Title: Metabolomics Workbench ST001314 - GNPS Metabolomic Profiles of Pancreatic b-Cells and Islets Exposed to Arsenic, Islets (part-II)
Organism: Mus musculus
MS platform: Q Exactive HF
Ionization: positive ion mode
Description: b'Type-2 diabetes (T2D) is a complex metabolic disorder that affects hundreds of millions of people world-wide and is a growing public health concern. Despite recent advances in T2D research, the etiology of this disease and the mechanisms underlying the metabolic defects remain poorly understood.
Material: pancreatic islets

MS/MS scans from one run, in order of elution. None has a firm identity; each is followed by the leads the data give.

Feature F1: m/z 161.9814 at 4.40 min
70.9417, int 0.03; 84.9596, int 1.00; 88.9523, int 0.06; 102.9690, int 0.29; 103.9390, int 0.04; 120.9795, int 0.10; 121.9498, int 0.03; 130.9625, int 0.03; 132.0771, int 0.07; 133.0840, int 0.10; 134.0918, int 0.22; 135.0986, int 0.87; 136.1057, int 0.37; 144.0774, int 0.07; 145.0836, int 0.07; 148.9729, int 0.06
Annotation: Likely metal adduct ion. Estimated probability 0.52.

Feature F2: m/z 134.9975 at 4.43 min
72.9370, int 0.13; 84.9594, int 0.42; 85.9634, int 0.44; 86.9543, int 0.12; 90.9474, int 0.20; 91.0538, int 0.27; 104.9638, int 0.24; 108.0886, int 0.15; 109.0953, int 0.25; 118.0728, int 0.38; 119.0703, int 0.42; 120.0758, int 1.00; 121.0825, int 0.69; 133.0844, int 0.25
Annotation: Likely inorganic or metal-containing ion. A better scan would help confirm this. Estimated probability 0.78.

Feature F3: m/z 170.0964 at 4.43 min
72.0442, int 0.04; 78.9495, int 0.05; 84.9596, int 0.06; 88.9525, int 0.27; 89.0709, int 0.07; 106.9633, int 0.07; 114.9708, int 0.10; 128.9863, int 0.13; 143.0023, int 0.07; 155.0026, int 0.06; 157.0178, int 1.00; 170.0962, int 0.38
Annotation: Tentative composition C12H12N+. Some main peaks are unassigned, so the spectrum may be mixed.

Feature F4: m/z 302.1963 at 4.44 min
62.0599, int 0.03; 81.0695, int 0.05 "C6H9+"; 84.0808, int 0.04 "C5H10N+"; 84.9592, int 0.03; 102.0913, int 0.81 "C5H12NO+"; 123.1170, int 0.28 "C9H15+"; 128.1067, int 0.04 "C7H14NO+"; 134.0903, int 0.05; 184.1683, int 0.03; 202.1085, int 0.08; 228.9108, int 0.04; 242.9276, int 0.04; 256.9024, int 0.04; 260.9341, int 0.04; 270.9150, int 0.03; 288.9290, int 0.13; 302.1964, int 1.00 "C15H28NO5+ precursor"
Annotation: Ion C15H28NO5+, likely [M+H]+ of C15H27NO5; structure open. A better scan would help confirm this. Estimated probability 0.93.
Candidates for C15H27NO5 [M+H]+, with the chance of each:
  CC1(C)CC(O)CC(C)(C)N1CCOC(=O)CCC(=O)O: 30%
  CC1(C)CC(OC(=O)CCC(=O)O)CC(C)(C)N1CCO: 27%
  something else: 43%

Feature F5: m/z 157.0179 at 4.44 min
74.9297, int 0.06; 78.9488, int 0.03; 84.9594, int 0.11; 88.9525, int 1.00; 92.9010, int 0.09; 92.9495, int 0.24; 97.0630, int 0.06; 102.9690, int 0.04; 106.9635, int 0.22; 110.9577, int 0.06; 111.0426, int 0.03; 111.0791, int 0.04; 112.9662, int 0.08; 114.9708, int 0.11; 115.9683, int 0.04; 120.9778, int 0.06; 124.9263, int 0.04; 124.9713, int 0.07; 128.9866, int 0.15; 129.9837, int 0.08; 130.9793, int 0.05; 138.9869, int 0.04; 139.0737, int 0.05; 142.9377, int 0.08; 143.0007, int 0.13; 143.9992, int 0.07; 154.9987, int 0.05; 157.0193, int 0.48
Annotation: Likely inorganic or metal-containing ion. Estimated probability 0.80.

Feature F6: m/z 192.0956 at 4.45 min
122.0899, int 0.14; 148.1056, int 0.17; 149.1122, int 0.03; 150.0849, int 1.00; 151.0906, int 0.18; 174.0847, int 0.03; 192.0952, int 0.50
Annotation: Neutral losses: C2H2O to 150.0849, CO2 to 148.1056.

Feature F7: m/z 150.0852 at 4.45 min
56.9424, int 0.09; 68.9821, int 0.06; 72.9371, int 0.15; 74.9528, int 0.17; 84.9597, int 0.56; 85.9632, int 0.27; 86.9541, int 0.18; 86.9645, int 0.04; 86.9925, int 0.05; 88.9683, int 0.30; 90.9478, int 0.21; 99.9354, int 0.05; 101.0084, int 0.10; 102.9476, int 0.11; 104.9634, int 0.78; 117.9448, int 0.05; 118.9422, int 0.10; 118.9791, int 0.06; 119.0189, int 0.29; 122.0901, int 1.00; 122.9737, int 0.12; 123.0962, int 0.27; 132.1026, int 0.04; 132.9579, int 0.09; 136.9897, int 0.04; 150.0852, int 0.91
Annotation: Likely inorganic or metal-containing ion. A better scan would help confirm this. Estimated probability 0.78.

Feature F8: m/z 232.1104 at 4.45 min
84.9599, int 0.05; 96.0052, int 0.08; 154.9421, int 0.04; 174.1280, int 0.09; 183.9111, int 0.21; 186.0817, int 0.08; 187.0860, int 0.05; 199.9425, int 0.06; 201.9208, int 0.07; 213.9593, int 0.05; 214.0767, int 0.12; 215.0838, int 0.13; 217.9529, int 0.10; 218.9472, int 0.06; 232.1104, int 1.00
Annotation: Neutral losses: NH3 to 215.0838.

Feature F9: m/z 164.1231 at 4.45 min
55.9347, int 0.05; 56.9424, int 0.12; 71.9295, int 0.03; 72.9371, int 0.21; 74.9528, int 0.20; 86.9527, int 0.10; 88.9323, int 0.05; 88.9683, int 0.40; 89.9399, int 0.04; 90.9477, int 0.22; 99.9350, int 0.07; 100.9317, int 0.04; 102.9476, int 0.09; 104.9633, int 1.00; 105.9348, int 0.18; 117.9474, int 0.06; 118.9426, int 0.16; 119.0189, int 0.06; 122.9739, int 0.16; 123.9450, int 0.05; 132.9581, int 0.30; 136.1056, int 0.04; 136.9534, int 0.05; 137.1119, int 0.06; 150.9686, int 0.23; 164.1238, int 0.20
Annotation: Likely inorganic or metal-containing ion. Estimated probability 0.80.

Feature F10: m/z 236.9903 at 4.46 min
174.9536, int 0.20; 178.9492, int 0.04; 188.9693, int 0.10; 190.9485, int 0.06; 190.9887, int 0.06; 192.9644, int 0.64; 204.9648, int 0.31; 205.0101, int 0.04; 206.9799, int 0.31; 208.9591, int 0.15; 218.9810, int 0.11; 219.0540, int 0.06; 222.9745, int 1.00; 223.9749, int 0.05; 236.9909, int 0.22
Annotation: Likely inorganic or metal-containing ion. Estimated probability 0.80.

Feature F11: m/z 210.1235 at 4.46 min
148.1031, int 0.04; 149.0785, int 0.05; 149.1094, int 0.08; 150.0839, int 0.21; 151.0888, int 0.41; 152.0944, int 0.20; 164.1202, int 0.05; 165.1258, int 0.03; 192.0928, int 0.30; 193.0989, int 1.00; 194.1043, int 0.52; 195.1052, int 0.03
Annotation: Tentative composition C10H16N3O2+.

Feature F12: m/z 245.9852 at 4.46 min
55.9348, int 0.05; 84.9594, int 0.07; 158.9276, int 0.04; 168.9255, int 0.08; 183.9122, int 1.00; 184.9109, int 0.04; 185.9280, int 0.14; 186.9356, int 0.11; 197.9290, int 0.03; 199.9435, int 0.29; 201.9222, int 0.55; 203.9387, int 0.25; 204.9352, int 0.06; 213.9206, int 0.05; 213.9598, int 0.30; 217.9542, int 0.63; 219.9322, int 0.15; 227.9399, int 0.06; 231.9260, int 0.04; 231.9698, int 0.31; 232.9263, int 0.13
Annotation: Likely inorganic or metal-containing ion. Estimated probability 0.80.

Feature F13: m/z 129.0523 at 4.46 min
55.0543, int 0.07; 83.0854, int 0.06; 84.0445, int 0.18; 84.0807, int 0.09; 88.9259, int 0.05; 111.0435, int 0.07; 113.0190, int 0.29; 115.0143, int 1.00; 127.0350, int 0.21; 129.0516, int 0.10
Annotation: Likely magnesium adduct ion: MgC6H10Na+. Estimated probability 0.62.

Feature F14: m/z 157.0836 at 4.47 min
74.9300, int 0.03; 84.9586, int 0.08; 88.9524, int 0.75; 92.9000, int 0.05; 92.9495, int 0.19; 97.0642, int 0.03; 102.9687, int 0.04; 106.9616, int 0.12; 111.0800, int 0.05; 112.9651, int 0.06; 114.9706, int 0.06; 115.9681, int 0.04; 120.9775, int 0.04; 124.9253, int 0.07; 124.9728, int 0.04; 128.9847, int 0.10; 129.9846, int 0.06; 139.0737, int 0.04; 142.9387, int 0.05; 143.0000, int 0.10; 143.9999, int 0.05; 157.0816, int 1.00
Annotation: Likely inorganic or metal-containing ion. A better scan would help confirm this. Estimated probability 0.78.

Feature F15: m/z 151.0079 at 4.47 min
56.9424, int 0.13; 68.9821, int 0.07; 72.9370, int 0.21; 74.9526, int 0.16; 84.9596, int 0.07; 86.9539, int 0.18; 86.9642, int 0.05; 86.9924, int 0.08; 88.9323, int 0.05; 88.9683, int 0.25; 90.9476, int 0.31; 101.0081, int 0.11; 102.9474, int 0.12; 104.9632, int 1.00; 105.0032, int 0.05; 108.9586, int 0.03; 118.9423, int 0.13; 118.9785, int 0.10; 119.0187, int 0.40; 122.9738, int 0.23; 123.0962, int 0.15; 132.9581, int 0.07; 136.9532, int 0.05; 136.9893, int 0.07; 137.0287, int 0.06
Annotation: Likely inorganic or metal-containing ion. Estimated probability 0.80.

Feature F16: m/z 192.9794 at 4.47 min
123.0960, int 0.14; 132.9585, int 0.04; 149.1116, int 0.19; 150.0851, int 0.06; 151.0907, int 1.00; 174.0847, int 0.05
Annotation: Likely inorganic or metal-containing ion. A better scan would help confirm this. Estimated probability 0.78.

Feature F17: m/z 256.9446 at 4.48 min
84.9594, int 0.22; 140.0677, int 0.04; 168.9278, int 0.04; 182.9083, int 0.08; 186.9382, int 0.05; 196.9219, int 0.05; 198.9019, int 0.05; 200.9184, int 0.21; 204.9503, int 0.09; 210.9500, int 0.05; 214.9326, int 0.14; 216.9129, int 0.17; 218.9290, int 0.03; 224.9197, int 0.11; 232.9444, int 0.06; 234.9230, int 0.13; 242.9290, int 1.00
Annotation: Likely inorganic or metal-containing ion. Estimated probability 0.80.

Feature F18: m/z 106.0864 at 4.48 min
55.9345, int 0.07; 56.9651, int 0.22; 60.0446, int 0.12 "C2H6NO+"; 70.0651, int 0.59 "C4H8N+"; 79.0541, int 0.06; 88.0756, int 1.00 "C4H10NO+"; 88.9524, int 0.16; 106.0863, int 0.97 "C4H12NO2+ precursor"
Annotation: [M+H]+ of C4H11NO2, probably Diethanolamine, OCCNCCO. Likely class: Organonitrogen compounds. Estimated probability 0.89.
Candidates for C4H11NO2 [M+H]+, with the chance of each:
  Diethanolamine, OCCNCCO: 89%
  something else: 11%

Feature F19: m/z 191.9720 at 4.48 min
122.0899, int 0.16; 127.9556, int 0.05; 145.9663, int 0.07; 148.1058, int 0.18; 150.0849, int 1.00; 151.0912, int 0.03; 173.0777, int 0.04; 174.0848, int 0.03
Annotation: Likely inorganic or metal-containing ion. A better scan would help confirm this. Estimated probability 0.78.
